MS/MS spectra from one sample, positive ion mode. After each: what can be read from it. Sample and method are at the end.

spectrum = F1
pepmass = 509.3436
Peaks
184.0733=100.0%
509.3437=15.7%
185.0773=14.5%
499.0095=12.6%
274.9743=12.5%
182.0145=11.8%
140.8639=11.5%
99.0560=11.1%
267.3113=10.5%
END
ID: Likely the lipid LPC 17:1 (C25H50NO7P, [M+H]+). The selected precursor is its M+1 isotope peak. RT 4.1 min. Energy setting: 23.

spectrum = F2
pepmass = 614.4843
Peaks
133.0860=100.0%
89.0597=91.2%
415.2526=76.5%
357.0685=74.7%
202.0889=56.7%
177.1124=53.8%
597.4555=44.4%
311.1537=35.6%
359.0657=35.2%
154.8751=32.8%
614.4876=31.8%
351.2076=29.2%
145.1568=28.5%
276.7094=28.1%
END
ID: Ion formula probably C31H68NO10+. RT 4.7 min. Energy setting: 23.
Peaks:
614.4876 C31H68NO10+ (precursor)
597.4555 C31H65O10+
415.2526 C18H39O10+
177.1124 C8H17O4+
133.0860 C6H13O3+
89.0597 C4H9O2+
Chance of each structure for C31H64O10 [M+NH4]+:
0.17 CCCCCCCCCCCCCOCCOCCOCCOCCOCCOCCOCCOCCOCCO
0.83 not listed

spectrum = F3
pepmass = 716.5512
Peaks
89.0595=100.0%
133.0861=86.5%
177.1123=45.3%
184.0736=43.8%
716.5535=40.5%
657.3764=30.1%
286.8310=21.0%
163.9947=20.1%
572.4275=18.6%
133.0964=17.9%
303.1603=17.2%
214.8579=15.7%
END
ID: Unassigned. RT 4.9 min. Energy setting: 23.

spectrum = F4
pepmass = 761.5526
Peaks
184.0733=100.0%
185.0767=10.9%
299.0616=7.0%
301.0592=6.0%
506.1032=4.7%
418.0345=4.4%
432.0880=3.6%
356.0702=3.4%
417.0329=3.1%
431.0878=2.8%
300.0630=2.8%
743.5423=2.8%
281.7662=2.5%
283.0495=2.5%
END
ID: Ion formula probably C41H79NO9P+. The spectrum may be mixed. RT 6.0 min. Energy setting: 23.

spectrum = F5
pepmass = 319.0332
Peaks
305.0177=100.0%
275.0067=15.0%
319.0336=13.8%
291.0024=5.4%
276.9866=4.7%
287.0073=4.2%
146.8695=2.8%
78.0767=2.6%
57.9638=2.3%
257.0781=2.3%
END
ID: Tentative formulas, best first: C8H15O11S+ (score 0.69, explains 76%). If C8H15O11S+: main product ions: 305.0177 C7H13O11S+, 291.0024 C6H11O11S+, 287.0073 C7H11O10S+, 276.9866 C5H9O11S+, 275.0067 C6H11O10S+. The spectrum may be mixed. RT 2.3 min. Energy setting: 23.

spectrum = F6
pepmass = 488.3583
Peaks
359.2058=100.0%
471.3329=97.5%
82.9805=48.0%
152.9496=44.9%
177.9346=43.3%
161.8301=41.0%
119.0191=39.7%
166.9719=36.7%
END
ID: Ion formula probably C26H50NO7+. This scan alone may not settle the call. Much of the strong signal is not assigned to this ion. RT 3.9 min. Energy setting: 23.

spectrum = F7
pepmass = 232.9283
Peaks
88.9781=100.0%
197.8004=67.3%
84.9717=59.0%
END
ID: Ion formula probably C5H3ClNaO5S+. This ion alone may not settle the call. The spectrum may be mixed. RT 3.8 min. Energy setting: 23.
Peaks:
88.9781 C3H2ClO+
84.9717 CH2NaOS+

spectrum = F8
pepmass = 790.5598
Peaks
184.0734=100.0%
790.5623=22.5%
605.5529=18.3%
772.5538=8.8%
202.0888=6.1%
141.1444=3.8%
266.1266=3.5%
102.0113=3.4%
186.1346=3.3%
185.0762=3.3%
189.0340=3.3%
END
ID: Ion formula probably C42H81NO10P+. Likely class: Glycerophospholipids. RT 5.8 min. Energy setting: 23.
Peaks:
790.5623 C42H81NO10P+ (precursor)
184.0734 C5H15NO4P+

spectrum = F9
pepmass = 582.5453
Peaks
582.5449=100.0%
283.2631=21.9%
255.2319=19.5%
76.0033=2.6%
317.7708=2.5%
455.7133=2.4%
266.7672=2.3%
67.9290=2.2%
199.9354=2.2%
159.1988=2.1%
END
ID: Ion formula probably C36H72NO4+. RT 6.2 min. Energy setting: 23.
Peaks:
582.5449 C36H72NO4+ (precursor)
283.2631 C18H35O2+
255.2319 C16H31O2+

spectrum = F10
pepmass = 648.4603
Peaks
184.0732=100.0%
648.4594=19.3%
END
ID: C34H67NO8P+; most likely C34H66NO8P as [M+H]+. No structure assigned. Likely class: Glycerophospholipids. RT 5.8 min. Energy setting: 23.
Peaks:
648.4594 C34H67NO8P+ (precursor)
184.0732 C5H15NO4P+

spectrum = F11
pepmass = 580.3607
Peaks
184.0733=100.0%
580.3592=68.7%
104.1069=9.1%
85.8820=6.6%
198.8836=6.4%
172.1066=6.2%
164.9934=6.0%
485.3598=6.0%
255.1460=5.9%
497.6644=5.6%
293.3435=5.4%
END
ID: Ion formula probably C28H55NO9P+. This scan alone may not settle the call. RT 4.5 min. Energy setting: 23.
Peaks:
580.3592 C28H55NO9P+ (precursor)
184.0733 C5H15NO4P+
104.1069 C5H14NO+

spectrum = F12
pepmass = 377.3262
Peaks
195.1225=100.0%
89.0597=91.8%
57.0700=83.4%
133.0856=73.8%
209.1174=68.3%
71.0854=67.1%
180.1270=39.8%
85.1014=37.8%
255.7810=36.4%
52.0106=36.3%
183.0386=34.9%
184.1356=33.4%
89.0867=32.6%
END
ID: [M+H]+ of C21H44O5; a weak lead is 2-[2-[2-(2-tridecoxyethoxy)ethoxy]ethoxy]ethanol, CCCCCCCCCCCCCOCCOCCOCCOCCO or something close to it. Likely class: Organooxygen compounds. The spectrum may be mixed. RT 4.7 min. Energy setting: 23.
Peaks:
195.1225 C8H19O5+
85.1014 C6H13+
71.0854 C5H11+
57.0700 C4H9+
Chance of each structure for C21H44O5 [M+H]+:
0.53 2-[2-[2-(2-tridecoxyethoxy)ethoxy]ethoxy]ethanol, CCCCCCCCCCCCCOCCOCCOCCOCCO
0.47 not listed

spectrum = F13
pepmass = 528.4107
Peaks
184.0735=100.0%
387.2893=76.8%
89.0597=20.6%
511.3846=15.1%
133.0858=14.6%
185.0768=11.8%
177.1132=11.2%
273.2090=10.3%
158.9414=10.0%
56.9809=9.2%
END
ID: Unassigned. The spectrum may be mixed. RT 4.7 min. Energy setting: 23.

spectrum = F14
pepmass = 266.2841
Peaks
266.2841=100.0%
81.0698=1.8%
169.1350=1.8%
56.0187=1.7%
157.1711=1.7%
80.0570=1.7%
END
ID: The ion is C18H36N+. RT 6.0 min. Energy setting: 23.

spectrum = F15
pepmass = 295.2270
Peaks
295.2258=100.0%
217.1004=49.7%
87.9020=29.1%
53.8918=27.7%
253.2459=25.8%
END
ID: Ion formula probably C18H31O3+. This ion alone may not settle the call. The spectrum may be mixed. RT 3.6 min. Energy setting: 23.

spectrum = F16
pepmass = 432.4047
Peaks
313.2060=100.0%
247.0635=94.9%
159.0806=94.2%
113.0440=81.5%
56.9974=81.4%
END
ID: Ion formula probably C25H54NO4+. RT 5.2 min. Energy setting: 23.

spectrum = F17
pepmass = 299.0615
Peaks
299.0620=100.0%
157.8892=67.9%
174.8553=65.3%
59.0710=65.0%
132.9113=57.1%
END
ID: Likely inorganic or metal-containing ion. RT 0.4 min. Energy setting: 23.

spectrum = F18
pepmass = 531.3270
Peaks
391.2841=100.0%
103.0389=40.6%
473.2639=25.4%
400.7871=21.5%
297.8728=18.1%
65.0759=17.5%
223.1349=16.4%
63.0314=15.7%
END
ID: Likely the lipid LPE 22:4 (C27H48NO7P, [M+H]+). The selected precursor is its M+1 isotope peak. The spectrum may be mixed. RT 4.8 min. Energy setting: 23.

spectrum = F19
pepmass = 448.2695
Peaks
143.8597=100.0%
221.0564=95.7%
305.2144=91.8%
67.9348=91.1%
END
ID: Ion formula probably C25H38NO6+. Much of the strong signal is not assigned to this ion. RT 0.2 min. Energy setting: 23.

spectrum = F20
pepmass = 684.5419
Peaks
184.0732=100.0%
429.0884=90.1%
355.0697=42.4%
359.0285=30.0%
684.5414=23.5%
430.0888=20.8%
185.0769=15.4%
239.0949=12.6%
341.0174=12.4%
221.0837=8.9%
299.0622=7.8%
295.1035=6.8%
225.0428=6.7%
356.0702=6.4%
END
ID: Likely siloxane background ion. The spectrum may be mixed. RT 6.4 min. Energy setting: 23.

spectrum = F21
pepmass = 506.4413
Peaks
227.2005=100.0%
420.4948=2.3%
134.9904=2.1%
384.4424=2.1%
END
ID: Tentative formulas, best first: C28H60NO6+ (score 0.67, explains 58%). If right, neutral C28H56O6, [M+NH4]+. RT 6.1 min. Energy setting: 23.

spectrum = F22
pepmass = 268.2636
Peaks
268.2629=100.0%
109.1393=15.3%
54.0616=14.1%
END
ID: Ion formula probably C17H34NO+. May be an in-source fragment. RT 3.5 min. Energy setting: 23.

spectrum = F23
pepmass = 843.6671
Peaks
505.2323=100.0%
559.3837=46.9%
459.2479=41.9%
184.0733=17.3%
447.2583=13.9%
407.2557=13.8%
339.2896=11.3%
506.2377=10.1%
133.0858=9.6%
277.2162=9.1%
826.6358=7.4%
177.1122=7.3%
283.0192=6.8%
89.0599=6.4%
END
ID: No annotation. The spectrum may be mixed. RT 6.3 min. Energy setting: 23.

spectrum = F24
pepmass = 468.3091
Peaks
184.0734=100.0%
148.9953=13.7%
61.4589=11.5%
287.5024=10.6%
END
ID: The ion is C22H47NO7P+. Likely class: Glycerophospholipids. This scan alone may not settle the call. The spectrum may be mixed. RT 2.9 min. Energy setting: 23.
Peaks:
184.0734 C5H15NO4P+

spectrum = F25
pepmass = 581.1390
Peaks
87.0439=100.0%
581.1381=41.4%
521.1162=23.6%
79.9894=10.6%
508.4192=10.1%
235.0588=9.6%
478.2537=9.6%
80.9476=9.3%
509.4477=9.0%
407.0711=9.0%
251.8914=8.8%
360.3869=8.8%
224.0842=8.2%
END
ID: [M+H]+ of C23H25ClN6O10, probably COc1cc(N=Nc2c(Cl)cc([N+](=O)[O-])cc2[N+](=O)[O-])c(NC(C)=O)cc1N(CCOC(C)=O)CCOC(C)=O. RT 2.7 min. Energy setting: 23.
Peaks:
581.1381 C23H26ClN6O10+ (precursor)
235.0588 C7H12ClN4O3+
224.0842 C12H15ClNO+
87.0439 C4H7O2+ (*CCOC(C)=O)
79.9894 CH3ClNO+
Chance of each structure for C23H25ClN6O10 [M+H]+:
0.70 COc1cc(N=Nc2c(Cl)cc([N+](=O)[O-])cc2[N+](=O)[O-])c(NC(C)=O)cc1N(CCOC(C)=O)CCOC(C)=O
0.30 not listed

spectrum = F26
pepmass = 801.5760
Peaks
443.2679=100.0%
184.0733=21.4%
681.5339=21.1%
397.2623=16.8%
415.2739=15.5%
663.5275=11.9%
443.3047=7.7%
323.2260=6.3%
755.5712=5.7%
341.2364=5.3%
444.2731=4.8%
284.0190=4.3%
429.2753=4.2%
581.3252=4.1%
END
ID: Ion formula probably C43H82N2O9P+. This ion alone may not settle the call. RT 5.7 min. Energy setting: 23.
Peaks:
755.5712 C42H80N2O7P+
681.5339 C39H74N2O5P+
443.2679 C22H40N2O5P+
415.2739 C28H35N2O+
397.2623 C21H38N2O3P+
184.0733 C5H15NO4P+

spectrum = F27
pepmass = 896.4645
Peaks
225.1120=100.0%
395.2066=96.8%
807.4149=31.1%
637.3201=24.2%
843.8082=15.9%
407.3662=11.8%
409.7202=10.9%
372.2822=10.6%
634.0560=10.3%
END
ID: C45H70NO17+; most likely C45H66O17 as [M+NH4]+. No structure assigned. Likely class: Carboxylic acids and derivatives. RT 4.5 min. Energy setting: 23.
Peaks:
807.4149 C42H63O15+
637.3201 C33H49O12+
407.3662 C30H47+
395.2066 C21H31O7+
225.1120 C12H17O4+

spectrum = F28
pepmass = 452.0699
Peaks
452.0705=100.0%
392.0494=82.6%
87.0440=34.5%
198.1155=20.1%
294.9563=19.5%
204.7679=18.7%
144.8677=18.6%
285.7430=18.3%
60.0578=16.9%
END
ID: Ion formula probably C19H18Cl2N5O4+. The selected precursor is its M+2 isotope peak. RT 3.0 min. Energy setting: 23.

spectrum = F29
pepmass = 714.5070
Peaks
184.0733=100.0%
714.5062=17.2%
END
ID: Ion formula probably C39H73NO8P+. Likely class: Glycerophospholipids. RT 6.3 min. Energy setting: 23.
Peaks:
714.5062 C39H73NO8P+ (precursor)
184.0733 C5H15NO4P+

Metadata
Organism: Homo sapiens
Acquired on: Thermo Orbitrap Exploris 240
Sample: material: cultured fibroblast cells; treatment: mock infection; strain: HFF-hTERT fibroblasts; time: 48 hours post infection; chromatography: Reversed phase; Phenomenex Kinetex C18 (100 x 2.1mm,2.6um)
Study: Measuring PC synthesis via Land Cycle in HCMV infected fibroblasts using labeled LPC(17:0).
